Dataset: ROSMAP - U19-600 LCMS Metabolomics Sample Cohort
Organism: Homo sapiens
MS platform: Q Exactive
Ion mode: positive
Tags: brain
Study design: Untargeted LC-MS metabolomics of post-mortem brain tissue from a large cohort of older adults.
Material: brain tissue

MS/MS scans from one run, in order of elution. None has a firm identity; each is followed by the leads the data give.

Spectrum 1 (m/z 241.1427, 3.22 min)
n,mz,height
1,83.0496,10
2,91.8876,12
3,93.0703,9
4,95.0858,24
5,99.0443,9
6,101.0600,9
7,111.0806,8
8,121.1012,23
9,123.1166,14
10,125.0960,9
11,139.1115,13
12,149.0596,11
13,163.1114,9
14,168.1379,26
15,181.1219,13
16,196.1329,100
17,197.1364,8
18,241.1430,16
Ion formula probably C13H21O4+. Some main peaks are unassigned, so the spectrum may be mixed.

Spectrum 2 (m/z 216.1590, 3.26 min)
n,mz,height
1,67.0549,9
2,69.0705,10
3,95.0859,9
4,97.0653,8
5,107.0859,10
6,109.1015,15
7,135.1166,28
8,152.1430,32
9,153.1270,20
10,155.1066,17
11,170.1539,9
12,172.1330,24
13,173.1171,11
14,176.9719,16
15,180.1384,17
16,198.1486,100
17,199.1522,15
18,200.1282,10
Likely formula C11H21NO3 ([M+H]+, ion C11H22NO3+).
Ranked candidates for C11H21NO3 [M+H]+: 11-amino-11-oxoundecanoic acid, NC(=O)CCCCCCCCCC(=O)O (in silico), p=0.17; other, p=0.83
Peak assignments: 67.0549 = C5H7+; 69.0705 = C5H9+; 95.0859 = C7H11+; 97.0653 = C6H9O+; 107.0859 = C8H11+; 109.1015 = C8H13+; 135.1166 = C10H15+; 152.1430 = C10H18N+; 153.1270 = C10H17O+; 155.1066 = C9H15O2+; 170.1539 = C10H20NO+; 172.1330 = C9H18NO2+; 173.1171 = C9H17O3+; 180.1384 = C11H18NO+; 198.1486 = C11H20NO2+; 200.1282 = C10H18NO3+

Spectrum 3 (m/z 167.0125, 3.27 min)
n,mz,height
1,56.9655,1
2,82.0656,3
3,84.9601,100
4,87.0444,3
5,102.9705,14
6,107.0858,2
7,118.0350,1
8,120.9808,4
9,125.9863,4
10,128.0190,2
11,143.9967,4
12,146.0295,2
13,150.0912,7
Reads as inorganic or metal-containing ion.

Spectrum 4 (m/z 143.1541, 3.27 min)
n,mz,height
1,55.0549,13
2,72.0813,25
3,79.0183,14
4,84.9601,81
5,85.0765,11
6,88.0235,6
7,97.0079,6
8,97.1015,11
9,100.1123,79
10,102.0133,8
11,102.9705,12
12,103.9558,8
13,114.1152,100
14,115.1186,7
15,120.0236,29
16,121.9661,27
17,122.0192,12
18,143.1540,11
Likely formula C8H18N2 ([M+H]+, ion C8H19N2+).
Peak assignments: 55.0549 = C4H7+; 72.0813 = C4H10N+; 85.0765 = C4H9N2+; 97.1015 = C7H13+; 100.1123 = C6H14N+; 143.1540 = C8H19N2+ (precursor)

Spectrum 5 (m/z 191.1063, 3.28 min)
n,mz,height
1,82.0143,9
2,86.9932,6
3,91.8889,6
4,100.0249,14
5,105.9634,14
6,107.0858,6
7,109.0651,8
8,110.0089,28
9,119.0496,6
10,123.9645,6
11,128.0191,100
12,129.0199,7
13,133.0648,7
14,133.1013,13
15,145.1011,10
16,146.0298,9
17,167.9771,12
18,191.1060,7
Ion formula probably C12H15O2+. This scan alone may not settle the call. Some main peaks are unassigned, so the spectrum may be mixed.

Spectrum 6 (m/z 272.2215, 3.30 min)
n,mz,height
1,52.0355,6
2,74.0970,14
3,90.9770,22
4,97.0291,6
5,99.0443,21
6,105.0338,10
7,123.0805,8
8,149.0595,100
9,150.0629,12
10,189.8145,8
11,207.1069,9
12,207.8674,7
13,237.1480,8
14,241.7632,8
Ion formula probably C15H30NO3+.

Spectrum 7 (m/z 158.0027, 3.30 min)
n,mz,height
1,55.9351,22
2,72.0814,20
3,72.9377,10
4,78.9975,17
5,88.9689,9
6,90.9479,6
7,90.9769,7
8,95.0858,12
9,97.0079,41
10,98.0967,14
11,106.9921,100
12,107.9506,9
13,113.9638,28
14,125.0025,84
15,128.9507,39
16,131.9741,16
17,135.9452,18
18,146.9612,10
No formula scored well. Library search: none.

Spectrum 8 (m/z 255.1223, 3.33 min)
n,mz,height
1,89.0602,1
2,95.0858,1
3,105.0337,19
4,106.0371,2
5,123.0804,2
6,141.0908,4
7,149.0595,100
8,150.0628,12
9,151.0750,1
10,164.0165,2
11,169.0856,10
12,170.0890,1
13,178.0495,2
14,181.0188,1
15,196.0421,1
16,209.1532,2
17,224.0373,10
Likely 2-[2-(2-hydroxyethoxy)ethoxy]ethyl benzoate, O=C(OCCOCCOCCO)c1ccccc1 (C13H18O5, [M+H]+).
Ranked candidates for C13H18O5 [M+H]+: 2-[2-(2-hydroxyethoxy)ethoxy]ethyl benzoate, O=C(OCCOCCOCCO)c1ccccc1, p=0.77; other, p=0.23
Peak assignments: 105.0337 = C7H5O+ benzoyl; 149.0595 = C9H9O2+ (piece *CCOC(=O)c1ccccc1); 169.0856 = C9H13O3+

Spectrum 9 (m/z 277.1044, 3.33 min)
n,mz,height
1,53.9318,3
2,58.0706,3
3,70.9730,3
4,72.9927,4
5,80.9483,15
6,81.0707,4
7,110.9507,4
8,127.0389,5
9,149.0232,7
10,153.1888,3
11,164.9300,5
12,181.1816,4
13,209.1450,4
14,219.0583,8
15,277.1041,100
Ion formula probably C13H18NaO5+. Another ion of the same compound would help confirm this.

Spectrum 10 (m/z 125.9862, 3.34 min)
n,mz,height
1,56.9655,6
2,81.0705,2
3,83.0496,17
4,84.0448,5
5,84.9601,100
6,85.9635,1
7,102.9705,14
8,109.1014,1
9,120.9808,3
Likely calcium adduct ion: CaC3H4NO2+.

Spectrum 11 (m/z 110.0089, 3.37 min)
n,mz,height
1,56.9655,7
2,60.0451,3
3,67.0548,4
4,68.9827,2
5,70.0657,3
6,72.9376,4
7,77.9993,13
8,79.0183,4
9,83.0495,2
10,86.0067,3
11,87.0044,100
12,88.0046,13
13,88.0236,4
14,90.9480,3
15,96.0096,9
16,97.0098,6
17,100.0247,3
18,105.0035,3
Likely magnesium adduct ion: MgC3H4NO2+.

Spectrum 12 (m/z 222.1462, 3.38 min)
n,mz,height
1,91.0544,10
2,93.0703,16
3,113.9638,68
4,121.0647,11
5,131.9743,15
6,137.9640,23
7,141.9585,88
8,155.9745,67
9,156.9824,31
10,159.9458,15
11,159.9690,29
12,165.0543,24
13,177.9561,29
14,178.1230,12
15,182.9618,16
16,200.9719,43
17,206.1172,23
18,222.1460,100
Composition C11H21NNaO2+; not identified further. Another ion of the same compound would help confirm this. Some main peaks are unassigned, so the spectrum may be mixed.

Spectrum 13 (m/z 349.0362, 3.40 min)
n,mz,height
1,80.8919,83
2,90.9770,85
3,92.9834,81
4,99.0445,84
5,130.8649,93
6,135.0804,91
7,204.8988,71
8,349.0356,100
Composition C12H14KN4O4S+; not identified further. Another ion of the same compound would help confirm this.

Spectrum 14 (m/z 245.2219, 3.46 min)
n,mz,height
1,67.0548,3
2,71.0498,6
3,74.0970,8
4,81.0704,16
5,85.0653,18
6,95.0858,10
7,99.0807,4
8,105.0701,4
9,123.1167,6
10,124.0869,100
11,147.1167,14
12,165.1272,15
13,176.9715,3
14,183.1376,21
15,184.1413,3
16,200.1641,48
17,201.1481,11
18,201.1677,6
Mass differences fit C2H7N to 200.1641. Low-mass fragments fit 123.1167 C9H15+, 85.0653 C5H9O+. No formula scored well. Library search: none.

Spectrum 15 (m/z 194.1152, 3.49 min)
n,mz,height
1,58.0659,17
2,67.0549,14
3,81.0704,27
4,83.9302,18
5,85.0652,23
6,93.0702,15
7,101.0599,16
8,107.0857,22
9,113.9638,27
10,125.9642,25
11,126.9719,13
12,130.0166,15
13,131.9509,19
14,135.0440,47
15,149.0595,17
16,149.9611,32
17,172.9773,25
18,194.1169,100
Reads as inorganic or metal-containing ion. This scan alone may not settle the call.

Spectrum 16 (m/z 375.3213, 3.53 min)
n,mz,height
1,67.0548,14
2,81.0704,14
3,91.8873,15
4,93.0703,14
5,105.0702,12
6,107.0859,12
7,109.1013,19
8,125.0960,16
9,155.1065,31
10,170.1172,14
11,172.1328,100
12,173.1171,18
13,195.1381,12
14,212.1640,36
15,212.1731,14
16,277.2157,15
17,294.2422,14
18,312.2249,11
Low-mass fragments fit 173.1171 C9H17O3+, 170.1172 C9H16NO2+, 155.1065 C9H15O2+, 125.0960 C8H13O+, 109.1013 C8H13+, 107.0859 C8H11+, 105.0702 C8H9+, 93.0703 C7H9+, 81.0704 C6H9+. No formula scored well. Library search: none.

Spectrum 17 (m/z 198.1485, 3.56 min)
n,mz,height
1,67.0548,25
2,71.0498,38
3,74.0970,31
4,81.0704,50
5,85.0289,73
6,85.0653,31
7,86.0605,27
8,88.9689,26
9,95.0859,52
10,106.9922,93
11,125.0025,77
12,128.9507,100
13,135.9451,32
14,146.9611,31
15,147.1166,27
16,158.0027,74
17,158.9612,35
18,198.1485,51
Composition C11H20NO2+; not identified further. This scan alone may not settle the call. Some main peaks are unassigned, so the spectrum may be mixed.

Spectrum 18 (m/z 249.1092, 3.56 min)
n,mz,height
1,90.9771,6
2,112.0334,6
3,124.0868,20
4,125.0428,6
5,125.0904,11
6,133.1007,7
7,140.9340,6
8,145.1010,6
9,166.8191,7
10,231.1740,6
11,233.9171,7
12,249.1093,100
Ion formula probably C12H18NaO4+. This scan alone may not settle the call.

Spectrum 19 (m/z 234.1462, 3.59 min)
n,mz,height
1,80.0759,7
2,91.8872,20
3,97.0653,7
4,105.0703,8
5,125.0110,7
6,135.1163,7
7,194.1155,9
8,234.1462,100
Composition C12H21NNaO2+; not identified further. Another ion of the same compound would help confirm this.

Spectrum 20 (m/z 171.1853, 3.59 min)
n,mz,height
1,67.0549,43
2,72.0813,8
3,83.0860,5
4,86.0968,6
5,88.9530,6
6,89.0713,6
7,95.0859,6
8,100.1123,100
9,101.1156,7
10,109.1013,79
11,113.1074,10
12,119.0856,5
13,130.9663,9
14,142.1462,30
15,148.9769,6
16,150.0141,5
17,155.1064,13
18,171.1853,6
Likely formula C10H22N2 ([M+H]+, ion C10H23N2+).
Peak assignments: 67.0549 = C5H7+; 72.0813 = C4H10N+; 83.0860 = C6H11+; 86.0968 = C5H12N+; 100.1123 = C6H14N+; 113.1074 = C6H13N2+; 171.1853 = C10H23N2+ (precursor)

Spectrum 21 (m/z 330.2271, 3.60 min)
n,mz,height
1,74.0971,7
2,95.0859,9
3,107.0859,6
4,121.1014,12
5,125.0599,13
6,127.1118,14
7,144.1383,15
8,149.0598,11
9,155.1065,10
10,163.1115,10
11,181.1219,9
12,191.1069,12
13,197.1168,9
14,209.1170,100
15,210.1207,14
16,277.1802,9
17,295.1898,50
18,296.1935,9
Likely formula C17H28O5 ([M+NH4]+, ion C17H32NO5+). Some main peaks are unassigned, so the spectrum may be mixed.

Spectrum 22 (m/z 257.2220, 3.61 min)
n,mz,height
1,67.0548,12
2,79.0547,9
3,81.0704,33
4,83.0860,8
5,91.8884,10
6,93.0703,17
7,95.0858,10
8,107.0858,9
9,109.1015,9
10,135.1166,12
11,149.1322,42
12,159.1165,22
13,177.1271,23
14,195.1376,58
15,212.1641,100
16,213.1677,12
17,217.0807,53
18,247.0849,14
Ion formula probably C14H29N2O2+. This scan alone may not settle the call.
Peak assignments: 67.0548 = C5H7+; 79.0547 = C6H7+; 81.0704 = C6H9+; 83.0860 = C6H11+; 93.0703 = C7H9+; 95.0858 = C7H11+; 107.0858 = C8H11+; 109.1015 = C8H13+; 135.1166 = C10H15+; 149.1322 = C11H17+; 212.1641 = C12H22NO2+

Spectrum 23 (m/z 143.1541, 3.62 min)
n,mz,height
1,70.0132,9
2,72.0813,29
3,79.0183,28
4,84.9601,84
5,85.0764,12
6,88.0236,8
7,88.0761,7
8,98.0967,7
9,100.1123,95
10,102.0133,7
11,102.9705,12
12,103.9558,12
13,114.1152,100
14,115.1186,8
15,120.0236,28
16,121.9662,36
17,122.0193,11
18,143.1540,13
Likely formula C8H18N2 ([M+H]+, ion C8H19N2+).
Peak assignments: 72.0813 = C4H10N+; 85.0764 = C4H9N2+; 98.0967 = C6H12N+; 100.1123 = C6H14N+; 143.1540 = C8H19N2+ (precursor)

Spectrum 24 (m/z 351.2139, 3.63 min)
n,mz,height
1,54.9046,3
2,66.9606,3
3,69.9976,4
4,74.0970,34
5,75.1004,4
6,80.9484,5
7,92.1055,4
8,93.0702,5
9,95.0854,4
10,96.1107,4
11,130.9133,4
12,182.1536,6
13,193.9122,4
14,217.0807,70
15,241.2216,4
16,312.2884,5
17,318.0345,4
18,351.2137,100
Ion formula probably C18H32NaO5+. Another ion of the same compound would help confirm this. Some main peaks are unassigned, so the spectrum may be mixed.

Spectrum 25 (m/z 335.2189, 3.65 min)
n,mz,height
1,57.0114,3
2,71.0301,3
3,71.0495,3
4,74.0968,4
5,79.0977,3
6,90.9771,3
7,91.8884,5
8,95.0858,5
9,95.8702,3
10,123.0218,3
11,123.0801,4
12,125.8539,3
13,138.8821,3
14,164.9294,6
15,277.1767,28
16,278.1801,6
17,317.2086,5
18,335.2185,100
Ion formula probably C18H32NaO4+. This scan alone may not settle the call.
